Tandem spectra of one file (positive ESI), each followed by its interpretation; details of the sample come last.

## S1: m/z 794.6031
- Major, over 30%: 735.5693 [C44H80O6P+], 734.6442, 653.6032, 184.0428
- Minor, up to 10%: 750.5312, 733.9833, 652.7349, 611.5750 [C42H75O2+], 610.5898, 526.3528
Call: Ion C46H85NO7P+, likely [M+H]+ of C46H84NO7P; structure open. Class: Glycerophospholipids. A better scan would help confirm this. Retention 21.5 min.

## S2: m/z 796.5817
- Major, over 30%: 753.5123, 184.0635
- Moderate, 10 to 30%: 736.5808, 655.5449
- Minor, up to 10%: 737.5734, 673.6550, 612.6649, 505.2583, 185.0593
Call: Best ion formula, uncertain: C45H83NO8P+. A better scan would help confirm this. Retention 19.7 min.

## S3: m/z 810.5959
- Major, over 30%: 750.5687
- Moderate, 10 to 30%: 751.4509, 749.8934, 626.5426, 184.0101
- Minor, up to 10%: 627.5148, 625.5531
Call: Ion formula C46H85NO8P+; adduct and structure open. Much of the strong signal is not assigned to this ion. Retention 20.7 min.

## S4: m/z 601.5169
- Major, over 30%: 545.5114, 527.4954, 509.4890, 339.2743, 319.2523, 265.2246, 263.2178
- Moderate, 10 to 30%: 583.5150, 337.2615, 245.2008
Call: Best ion formula, uncertain: C39H69O4+. A better scan would help confirm this. Much of the strong signal is not assigned to this ion. Retention 22.3 min.

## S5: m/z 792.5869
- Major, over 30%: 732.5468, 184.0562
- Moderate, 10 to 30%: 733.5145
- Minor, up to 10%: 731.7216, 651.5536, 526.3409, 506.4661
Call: Best ion formula, uncertain: C46H83NO7P+. Retention 19.7 min.

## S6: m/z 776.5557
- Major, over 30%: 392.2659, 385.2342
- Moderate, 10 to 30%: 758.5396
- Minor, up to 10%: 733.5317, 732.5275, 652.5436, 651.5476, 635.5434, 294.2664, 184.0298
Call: Best ion formula, uncertain: C45H79NO7P+. A better scan would help confirm this. Retention 21.5 min.

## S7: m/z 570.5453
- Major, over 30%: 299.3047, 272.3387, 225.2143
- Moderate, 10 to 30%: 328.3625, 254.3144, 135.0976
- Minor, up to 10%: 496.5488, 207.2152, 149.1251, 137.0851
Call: Best ion formula, uncertain: C35H72NO4+. A better scan would help confirm this. Much of the strong signal is not assigned to this ion. Retention 22.5 min.

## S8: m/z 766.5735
- Major, over 30%: 184.0750 [C12H10NO+]
- Moderate, 10 to 30%: 625.5765, 526.3909
- Minor, up to 10%: 626.5538, 480.4125, 185.1105
Call: Best ion formula, uncertain: C44H81NO7P+. A better scan would help confirm this. Retention 19.4 min.

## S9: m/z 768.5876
- Major, over 30%: 708.5477 [C42H77O6P+•], 184.0365 [C4H11NO5P+]
- Moderate, 10 to 30%: 709.5162 [C41H74O7P+], 627.5661
- Minor, up to 10%: 707.6570, 502.3325
Call: Tentatively the lipid PC O-36:4 (C44H82NO7P, [M+H]+). Retention 20.1 min.

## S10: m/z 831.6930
- Major, over 30%: 184.0741 [C5H15NO4P+]
- Moderate, 10 to 30%: 813.7338
- Minor, up to 10%: 772.6902
Call: Best ion formula, uncertain: C47H96N2O7P+. Retention 22.5 min.

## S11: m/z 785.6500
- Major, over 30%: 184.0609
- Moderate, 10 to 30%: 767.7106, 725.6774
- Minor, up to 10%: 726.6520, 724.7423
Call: Best ion formula, uncertain: C45H90N2O6P+. A better scan would help confirm this. Retention 22.3 min.

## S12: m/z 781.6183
- Major, over 30%: 598.5534
- Moderate, 10 to 30%: 722.5456 [C40H78NNaO6P+], 599.5566, 146.9819 [C2H5NaO4P+]
- Minor, up to 10%: 723.5496, 576.5714, 558.5610, 184.0733
Call: Ion C43H87N2NaO6P+, likely [M+Na]+ of C43H87N2O6P; structure open. Class: Sphingolipids. Retention 22.0 min.

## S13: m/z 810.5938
- Major, over 30%: 627.5320, 605.5505, 184.0734, 146.9819 [C2H5NaO4P+]
- Moderate, 10 to 30%: 751.5247 [C41H77NaO8P+], 628.5364, 606.5546
- Minor, up to 10%: 810.5997 [C44H86NNaO8P+ precursor], 752.5298, 467.2533 [C23H41NaO6P+]
Call: Best ion formula, uncertain: C44H86NNaO8P+. A better scan would help confirm this. Retention 21.9 min.

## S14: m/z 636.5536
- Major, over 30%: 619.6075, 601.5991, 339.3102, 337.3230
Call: Best ion formula, uncertain: C39H74NO5+. A better scan would help confirm this. Much of the strong signal is not assigned to this ion. Retention 22.3 min.

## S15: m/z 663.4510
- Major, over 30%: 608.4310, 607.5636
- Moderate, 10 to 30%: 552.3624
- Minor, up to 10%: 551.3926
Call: Ion formula C42H64O4P+; adduct and structure open. A better scan would help confirm this. Retention 20.9 min.

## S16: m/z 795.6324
- Major, over 30%: 736.5621 [C41H80NNaO6P+], 613.5725, 612.5685
- Moderate, 10 to 30%: 737.5652, 146.9819 [C2H5NaO4P+]
- Minor, up to 10%: 795.6362 [C44H89N2NaO6P+ precursor], 590.5884, 572.5771, 184.0734
Call: Ion C44H89N2NaO6P+, likely [M+Na]+ of C44H89N2O6P; structure open. Class: Sphingolipids. Retention 22.6 min.

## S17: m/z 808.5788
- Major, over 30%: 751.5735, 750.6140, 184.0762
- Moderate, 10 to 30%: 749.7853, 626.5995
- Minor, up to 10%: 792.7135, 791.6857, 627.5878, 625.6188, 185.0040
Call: Best ion formula, uncertain: C44H84NNaO8P+. A better scan would help confirm this. Much of the strong signal is not assigned to this ion. Retention 21.0 min.

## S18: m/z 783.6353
- Major, over 30%: 723.5271, 184.0185
- Moderate, 10 to 30%: 765.6432, 724.5184
- Minor, up to 10%: 600.5162, 599.5411 [C40H71O3+], 184.9151
Call: Likely the lipid SM 40:3;O2 (C45H87N2O6P, [M+H]+). A better scan would help confirm this. Retention 20.7 min.

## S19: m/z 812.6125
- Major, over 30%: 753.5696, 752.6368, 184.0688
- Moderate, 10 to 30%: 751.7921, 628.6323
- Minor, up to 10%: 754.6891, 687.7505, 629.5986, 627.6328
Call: Best ion formula, uncertain: C46H87NO8P+. A better scan would help confirm this. Retention 21.8 min.

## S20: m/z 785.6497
- Major, over 30%: 184.0630 [C11H8N2O+•]
- Moderate, 10 to 30%: 767.7128, 725.5950 [C42H82N2O5P+]
- Minor, up to 10%: 726.5829 [C42H81NO6P+]
Call: Likely the lipid SM 40:2;O2 (C45H89N2O6P, [M+H]+). Retention 21.8 min.

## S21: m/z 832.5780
- Major, over 30%: 650.5199, 649.5162, 146.9818 [C2H5NaO4P+]
- Moderate, 10 to 30%: 773.5085 [C43H75NaO8P+], 627.5352
- Minor, up to 10%: 832.5827 [C46H84NNaO8P+ precursor], 774.5121, 628.5391, 489.2376 [C25H39NaO6P+], 341.3051 [C21H41O3+]
Call: Ion formula C46H84NNaO8P+; adduct and structure open. Class: Glycerophospholipids. Retention 20.5 min.

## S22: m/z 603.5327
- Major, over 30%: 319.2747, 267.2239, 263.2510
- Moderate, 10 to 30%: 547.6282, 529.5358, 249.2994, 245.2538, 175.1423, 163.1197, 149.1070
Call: Best ion formula, uncertain: C39H71O4+. A better scan would help confirm this. Much of the strong signal is not assigned to this ion. Retention 21.2 min.

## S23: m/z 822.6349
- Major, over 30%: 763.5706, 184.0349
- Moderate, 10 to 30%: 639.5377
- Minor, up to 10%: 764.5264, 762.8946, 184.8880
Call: Best ion formula, uncertain: C48H89NO7P+. A better scan would help confirm this. Retention 21.5 min.

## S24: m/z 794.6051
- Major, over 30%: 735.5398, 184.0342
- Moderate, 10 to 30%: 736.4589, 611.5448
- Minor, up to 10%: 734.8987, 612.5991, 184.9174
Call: Ion formula C46H85NO7P+; adduct and structure open. A better scan would help confirm this. Much of the strong signal is not assigned to this ion. Retention 19.8 min.

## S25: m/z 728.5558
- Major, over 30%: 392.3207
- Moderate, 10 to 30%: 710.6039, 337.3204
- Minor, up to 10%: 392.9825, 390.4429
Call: Likely the lipid PE 36:1 (C41H80NO8P, [M+H-H2O]+). A better scan would help confirm this. Retention 21.9 min.

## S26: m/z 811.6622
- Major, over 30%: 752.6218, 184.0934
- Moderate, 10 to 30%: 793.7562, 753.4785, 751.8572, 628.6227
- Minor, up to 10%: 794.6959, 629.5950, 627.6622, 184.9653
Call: Best ion formula, uncertain: C47H92N2O6P+. A better scan would help confirm this. Retention 22.0 min.

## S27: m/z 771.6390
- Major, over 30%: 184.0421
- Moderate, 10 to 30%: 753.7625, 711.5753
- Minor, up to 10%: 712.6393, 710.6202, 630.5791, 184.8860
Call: Best ion formula, uncertain: C44H88N2O6P+. A better scan would help confirm this. Retention 21.4 min.

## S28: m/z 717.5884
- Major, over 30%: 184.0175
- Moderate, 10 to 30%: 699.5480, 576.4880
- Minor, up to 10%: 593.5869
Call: Best ion formula, uncertain: C40H82N2O6P+. Retention 19.2 min.

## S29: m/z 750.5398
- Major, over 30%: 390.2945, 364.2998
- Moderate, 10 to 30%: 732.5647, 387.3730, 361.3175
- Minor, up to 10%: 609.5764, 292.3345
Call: Ion formula C43H77NO7P+; adduct and structure open. A better scan would help confirm this. Retention 20.1 min.

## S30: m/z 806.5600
- Major, over 30%: 747.4927 [C41H73NaO8P+], 623.5002, 146.9817 [C2H5NaO4P+]
- Moderate, 10 to 30%: 806.5668 [C44H82NNaO8P+ precursor], 601.5181
- Minor, up to 10%: 465.2376, 184.0729
Call: Best ion formula, uncertain: C44H82NNaO8P+. Class: Glycerophospholipids. A better scan would help confirm this. Retention 19.0 min.

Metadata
MS platform: LTQ Velos ETD
Run type: pooled QC
Method: LC-MS/MS lipidomics positive mode
Data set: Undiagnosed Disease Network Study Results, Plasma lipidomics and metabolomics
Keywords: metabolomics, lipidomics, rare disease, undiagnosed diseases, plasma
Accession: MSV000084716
